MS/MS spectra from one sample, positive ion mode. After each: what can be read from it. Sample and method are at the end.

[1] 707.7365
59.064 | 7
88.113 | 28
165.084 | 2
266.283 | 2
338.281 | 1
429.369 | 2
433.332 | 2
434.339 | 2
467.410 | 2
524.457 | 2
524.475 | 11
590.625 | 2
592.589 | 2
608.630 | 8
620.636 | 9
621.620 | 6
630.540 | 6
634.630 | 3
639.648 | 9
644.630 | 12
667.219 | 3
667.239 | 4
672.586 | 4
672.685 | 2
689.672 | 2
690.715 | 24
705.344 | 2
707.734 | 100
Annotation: Mass differences fit NH3 to 690.715. Fragments with one fitting formula: 88.113 C5H14N+. tR 529 s.

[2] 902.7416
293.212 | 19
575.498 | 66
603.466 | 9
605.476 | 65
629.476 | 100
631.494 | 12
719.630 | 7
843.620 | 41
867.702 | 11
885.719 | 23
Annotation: Ion formula probably C55H100NO8+. tR 520 s.

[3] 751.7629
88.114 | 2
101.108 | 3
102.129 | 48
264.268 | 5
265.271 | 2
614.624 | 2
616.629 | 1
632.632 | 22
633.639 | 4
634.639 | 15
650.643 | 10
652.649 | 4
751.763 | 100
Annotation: Tentative formulas, best first: C48H99N2O3+ (score 0.21, explains 53%). Fragments with one fitting formula: 102.129 C6H16N+, 101.108 C5H13N2+. tR 532 s.

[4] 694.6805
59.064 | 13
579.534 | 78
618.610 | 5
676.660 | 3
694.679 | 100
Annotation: Likely inorganic or metal-containing ion. tR 518 s.

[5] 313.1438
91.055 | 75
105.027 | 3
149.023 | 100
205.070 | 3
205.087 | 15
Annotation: [M+H]+ of C19H20O4; probably Benzyl butyl phthalate, CCCCOC(=O)c1ccccc1C(=O)OCc1ccccc1 or a near isomer. tR 513 s.
Candidates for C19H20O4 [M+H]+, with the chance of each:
  Benzyl butyl phthalate, CCCCOC(=O)c1ccccc1C(=O)OCc1ccccc1 (45%)
  something else (55%)

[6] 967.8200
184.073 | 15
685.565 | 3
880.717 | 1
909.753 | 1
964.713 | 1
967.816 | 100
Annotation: Ion formula probably C57H112N2O7P+. tR 543 s.

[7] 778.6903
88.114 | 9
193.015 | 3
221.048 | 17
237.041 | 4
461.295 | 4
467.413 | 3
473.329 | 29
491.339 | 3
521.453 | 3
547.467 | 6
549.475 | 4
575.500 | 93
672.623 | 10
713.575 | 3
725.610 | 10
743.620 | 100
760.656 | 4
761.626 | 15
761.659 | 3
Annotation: The ion is C48H92NO6+. This scan alone may not settle the call. tR 533 s.

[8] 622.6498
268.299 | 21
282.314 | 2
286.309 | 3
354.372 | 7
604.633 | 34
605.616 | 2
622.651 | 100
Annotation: The ion is C41H84NO2+. This scan alone may not settle the call. tR 543 s.

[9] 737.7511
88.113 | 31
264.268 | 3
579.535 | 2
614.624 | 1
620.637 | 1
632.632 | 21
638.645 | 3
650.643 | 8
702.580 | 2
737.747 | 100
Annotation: Tentative formulas, best first: C47H97N2O3+ (score 0.29, explains 59%). Fragments with one fitting formula: 88.113 C5H14N+. tR 529 s.

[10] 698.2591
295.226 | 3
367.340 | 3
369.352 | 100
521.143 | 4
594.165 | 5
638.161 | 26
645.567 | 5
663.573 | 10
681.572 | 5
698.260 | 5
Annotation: Likely siloxane background ion. This scan alone may not settle the call. tR 518 s.

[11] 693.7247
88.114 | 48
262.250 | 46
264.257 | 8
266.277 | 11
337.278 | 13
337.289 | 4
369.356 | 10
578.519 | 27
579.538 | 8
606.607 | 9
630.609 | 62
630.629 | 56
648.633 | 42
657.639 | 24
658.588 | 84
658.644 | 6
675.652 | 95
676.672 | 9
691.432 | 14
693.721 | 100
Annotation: Likely inorganic or metal-containing ion. This scan alone may not settle the call. tR 516 s.

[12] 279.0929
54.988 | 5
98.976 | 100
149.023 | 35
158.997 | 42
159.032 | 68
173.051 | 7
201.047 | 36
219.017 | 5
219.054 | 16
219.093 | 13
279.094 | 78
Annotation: The ion is C18H16OP+. Some main peaks are unassigned, so the spectrum may be mixed. tR 523 s.

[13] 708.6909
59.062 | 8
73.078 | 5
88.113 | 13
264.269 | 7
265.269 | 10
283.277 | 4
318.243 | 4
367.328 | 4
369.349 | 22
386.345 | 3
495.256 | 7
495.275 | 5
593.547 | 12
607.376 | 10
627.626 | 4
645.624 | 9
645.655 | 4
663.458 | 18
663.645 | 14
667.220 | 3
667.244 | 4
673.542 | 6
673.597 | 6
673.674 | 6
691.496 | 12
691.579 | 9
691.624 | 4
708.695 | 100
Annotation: Fragments with one fitting formula: 88.113 C5H14N+. tR 519 s.

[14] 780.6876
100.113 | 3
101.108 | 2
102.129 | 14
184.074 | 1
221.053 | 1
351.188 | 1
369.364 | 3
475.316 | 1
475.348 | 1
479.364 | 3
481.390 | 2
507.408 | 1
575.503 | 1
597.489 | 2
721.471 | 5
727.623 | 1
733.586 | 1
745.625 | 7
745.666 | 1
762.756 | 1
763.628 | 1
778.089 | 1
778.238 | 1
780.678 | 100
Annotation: Fragments with one fitting formula: 101.108 C5H13N2+, 100.113 C6H14N+. tR 522 s.

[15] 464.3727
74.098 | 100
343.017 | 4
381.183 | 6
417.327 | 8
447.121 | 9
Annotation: Ion formula probably C28H50NO4+. This scan alone may not settle the call. tR 520 s.

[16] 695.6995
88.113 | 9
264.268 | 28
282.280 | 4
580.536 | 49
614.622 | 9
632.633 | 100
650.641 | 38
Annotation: Ion formula probably C44H91N2O3+. tR 534 s.

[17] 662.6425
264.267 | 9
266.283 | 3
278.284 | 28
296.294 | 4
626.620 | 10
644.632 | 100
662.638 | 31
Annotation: Tentatively the lipid Cer 43:2;O2 (C43H83NO3, [M+H]+). tR 516 s.

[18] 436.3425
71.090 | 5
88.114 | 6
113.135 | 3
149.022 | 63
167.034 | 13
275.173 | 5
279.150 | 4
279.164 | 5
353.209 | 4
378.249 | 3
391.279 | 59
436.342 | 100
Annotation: Ion formula probably C26H46NO4+. This scan alone may not settle the call. tR 514 s.

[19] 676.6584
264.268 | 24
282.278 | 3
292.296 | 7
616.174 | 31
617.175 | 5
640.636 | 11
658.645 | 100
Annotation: The ion is C44H86NO3+. This scan alone may not settle the call. tR 534 s.

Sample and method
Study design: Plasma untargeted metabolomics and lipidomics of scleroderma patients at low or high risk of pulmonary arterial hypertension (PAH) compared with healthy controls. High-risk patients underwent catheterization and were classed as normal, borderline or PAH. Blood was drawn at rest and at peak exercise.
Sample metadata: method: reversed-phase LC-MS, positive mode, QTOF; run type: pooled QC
Study: Metabolomics Workbench ST000763 - GNPS - Untargeted metabolomics and lipidomics of scleroderma PAH discovery cohort
Keywords: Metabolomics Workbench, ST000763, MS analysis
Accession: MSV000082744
